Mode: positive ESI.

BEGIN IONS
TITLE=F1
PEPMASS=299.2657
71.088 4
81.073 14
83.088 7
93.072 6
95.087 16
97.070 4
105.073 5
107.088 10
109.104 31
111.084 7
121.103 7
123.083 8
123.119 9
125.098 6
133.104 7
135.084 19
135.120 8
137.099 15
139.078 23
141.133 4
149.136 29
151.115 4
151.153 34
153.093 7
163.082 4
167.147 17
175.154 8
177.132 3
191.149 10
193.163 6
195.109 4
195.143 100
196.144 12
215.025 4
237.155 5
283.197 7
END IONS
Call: Small ions: 95.087 C7H11+, 93.072 C7H9+. tR 6.3 min.

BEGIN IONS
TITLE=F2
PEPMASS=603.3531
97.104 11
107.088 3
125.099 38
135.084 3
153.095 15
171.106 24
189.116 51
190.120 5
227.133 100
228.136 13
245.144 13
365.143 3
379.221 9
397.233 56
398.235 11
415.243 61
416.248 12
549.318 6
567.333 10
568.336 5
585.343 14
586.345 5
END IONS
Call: Precursor loses H2O to 585.343, 2 H2O to 567.333. tR 5.8 min.

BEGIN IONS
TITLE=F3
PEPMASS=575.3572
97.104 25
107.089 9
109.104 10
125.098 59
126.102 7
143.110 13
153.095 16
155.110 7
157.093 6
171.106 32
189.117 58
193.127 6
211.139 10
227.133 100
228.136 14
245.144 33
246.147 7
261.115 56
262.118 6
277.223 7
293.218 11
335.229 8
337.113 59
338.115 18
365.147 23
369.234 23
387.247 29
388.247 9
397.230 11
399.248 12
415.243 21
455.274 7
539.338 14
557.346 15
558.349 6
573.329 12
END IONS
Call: Precursor loses H2O to 557.346, 2 H2O to 539.338. tR 5.8 min.

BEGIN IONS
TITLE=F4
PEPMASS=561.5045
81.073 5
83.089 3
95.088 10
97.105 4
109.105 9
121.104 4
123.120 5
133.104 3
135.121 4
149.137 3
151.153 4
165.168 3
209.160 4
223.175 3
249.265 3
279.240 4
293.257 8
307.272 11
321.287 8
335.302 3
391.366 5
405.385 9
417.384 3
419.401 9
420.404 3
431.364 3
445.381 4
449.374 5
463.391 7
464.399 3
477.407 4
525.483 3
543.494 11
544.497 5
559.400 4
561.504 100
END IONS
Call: Precursor loses H2O to 543.494, 2 H2O to 525.483. tR 6.7 min.

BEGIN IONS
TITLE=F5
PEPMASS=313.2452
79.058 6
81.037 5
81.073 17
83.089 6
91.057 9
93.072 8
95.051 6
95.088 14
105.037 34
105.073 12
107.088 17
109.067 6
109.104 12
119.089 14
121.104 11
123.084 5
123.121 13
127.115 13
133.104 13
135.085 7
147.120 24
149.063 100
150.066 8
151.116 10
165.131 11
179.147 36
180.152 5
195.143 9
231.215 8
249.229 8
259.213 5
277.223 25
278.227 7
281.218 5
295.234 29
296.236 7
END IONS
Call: Precursor loses H2O to 295.234, 2 H2O to 277.223. Small ions: 95.051 C6H7O+. tR 5.9 min.

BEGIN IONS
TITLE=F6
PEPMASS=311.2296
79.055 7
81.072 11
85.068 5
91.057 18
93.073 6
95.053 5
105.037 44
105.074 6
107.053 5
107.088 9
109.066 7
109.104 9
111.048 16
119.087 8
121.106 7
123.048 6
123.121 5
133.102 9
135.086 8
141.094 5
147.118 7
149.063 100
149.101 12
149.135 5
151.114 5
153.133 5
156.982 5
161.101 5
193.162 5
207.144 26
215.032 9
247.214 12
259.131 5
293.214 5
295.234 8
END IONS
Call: Precursor loses CH2O2 + H2O to 247.214. Small ions: 81.072 C6H9+, 79.055 C6H7+. tR 6.4 min.

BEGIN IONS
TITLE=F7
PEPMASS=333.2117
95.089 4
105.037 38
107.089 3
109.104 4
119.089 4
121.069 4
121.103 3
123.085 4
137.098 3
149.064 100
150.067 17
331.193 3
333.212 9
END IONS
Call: Formula candidates: C17H33O4S+, score 0.08. tR 5.5 min.

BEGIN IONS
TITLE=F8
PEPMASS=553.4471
71.090 9
85.105 22
87.047 4
89.063 75
90.066 3
97.105 3
99.120 4
111.121 6
113.136 6
117.094 9
127.151 4
131.074 5
133.090 100
134.094 10
144.080 3
177.117 35
178.120 5
184.079 3
221.145 6
283.182 4
289.168 3
296.203 6 C20H26NO+
315.295 3
318.214 5
327.212 5 C13H31N2O7+
333.196 4
340.229 3
371.241 7 C15H35N2O8+
377.222 4
384.254 5
551.370 13
END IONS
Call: Best ion formula, uncertain: C28H61N2O8+. This ion alone may not settle the call. tR 7.3 min.

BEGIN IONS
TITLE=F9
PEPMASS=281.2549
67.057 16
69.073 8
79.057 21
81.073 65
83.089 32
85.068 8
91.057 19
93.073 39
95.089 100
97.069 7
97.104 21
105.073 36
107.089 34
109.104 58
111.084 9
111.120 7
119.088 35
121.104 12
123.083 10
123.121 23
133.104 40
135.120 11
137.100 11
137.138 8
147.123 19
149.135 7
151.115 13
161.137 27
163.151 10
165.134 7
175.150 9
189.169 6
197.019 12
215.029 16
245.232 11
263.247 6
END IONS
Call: Precursor loses 2 H2O to 245.232. tR 6.1 min.

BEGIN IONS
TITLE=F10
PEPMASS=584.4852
71.089 10
85.104 12
87.046 7
89.062 68
95.091 6
99.119 8
107.074 6
113.135 7
125.099 6
127.154 4
133.089 100
134.093 5
135.122 5
141.168 9
149.062 6
177.115 48
197.230 13
221.144 8
241.262 5
265.168 8
283.176 5
285.285 7
327.207 10
329.281 5
329.312 9
337.106 5
371.234 33
372.242 5 C19H34NO6+
541.281 5
558.031 4
567.458 25 C34H63O6+
568.459 9
581.372 9
581.425 5
582.377 7
END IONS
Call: Best ion formula, uncertain: C34H66NO6+. The call may need more than this one scan. tR 7.8 min.

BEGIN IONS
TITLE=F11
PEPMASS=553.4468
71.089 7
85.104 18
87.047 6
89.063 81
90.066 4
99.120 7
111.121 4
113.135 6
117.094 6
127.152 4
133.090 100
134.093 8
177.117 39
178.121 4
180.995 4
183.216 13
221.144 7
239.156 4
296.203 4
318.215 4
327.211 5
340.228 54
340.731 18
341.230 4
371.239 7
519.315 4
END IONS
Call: Best ion formula, uncertain: C28H61N2O8+. This ion alone may not settle the call. Much of the strong signal is not assigned to this ion. tR 7.5 min.

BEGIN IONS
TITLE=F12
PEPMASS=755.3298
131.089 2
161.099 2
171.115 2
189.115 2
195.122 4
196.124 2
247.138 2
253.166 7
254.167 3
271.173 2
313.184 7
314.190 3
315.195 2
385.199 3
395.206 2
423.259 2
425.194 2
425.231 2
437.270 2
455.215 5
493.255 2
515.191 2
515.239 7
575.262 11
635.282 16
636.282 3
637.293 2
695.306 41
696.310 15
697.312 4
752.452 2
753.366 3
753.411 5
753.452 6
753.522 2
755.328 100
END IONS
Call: Precursor loses C2H4O2 to 695.306, C6H12O6 to 575.262. tR 5.6 min.

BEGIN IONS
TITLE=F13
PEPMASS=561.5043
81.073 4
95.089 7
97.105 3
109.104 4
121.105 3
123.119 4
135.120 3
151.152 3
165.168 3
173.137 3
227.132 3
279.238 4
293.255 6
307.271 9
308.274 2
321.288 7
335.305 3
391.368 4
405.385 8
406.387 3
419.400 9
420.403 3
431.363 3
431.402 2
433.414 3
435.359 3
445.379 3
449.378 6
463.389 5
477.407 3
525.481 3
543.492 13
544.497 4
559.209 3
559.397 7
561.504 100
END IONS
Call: Precursor loses H2O to 543.492, 2 H2O to 525.481. Formula candidates: C35H65N2O3+, score 0.38. tR 6.9 min.

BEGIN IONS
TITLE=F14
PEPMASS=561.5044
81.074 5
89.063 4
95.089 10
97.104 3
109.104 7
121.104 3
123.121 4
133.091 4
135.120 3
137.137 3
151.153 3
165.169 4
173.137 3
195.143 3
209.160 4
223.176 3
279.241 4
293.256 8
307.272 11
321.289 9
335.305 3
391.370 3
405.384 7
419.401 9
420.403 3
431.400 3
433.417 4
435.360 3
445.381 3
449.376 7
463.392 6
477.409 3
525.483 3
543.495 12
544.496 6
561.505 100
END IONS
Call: Precursor loses H2O to 543.495, 2 H2O to 525.483. tR 6.9 min.

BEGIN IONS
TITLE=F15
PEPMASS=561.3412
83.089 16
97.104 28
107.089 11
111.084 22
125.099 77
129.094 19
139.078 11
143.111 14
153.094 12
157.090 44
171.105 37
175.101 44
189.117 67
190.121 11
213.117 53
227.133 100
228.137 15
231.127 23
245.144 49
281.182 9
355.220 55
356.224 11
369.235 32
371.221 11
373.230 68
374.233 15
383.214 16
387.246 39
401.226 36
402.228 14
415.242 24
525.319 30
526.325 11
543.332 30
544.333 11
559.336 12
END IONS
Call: Precursor loses H2O to 543.332, 2 H2O to 525.319. tR 5.5 min.

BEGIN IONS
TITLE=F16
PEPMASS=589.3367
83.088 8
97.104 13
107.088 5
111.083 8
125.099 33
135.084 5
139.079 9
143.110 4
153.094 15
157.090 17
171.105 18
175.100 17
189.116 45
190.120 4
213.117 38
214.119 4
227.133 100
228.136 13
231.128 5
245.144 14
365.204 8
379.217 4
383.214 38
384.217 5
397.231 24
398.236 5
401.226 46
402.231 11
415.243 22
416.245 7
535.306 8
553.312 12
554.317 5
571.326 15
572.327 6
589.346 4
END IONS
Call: Precursor loses H2O to 571.326, 2 H2O to 553.312. tR 5.7 min.

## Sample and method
Organism or sample type: Homo sapiens
Instrument: maXis
Preparation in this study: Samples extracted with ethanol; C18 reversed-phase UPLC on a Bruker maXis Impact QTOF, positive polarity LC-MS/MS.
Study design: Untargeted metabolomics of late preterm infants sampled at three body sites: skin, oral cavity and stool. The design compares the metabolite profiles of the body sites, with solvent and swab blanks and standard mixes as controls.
Clinical group: healthy late preterm infant
Material: oral cavity swab
Method: C18 RP-UPLC maXis Impact positive mode
Tags: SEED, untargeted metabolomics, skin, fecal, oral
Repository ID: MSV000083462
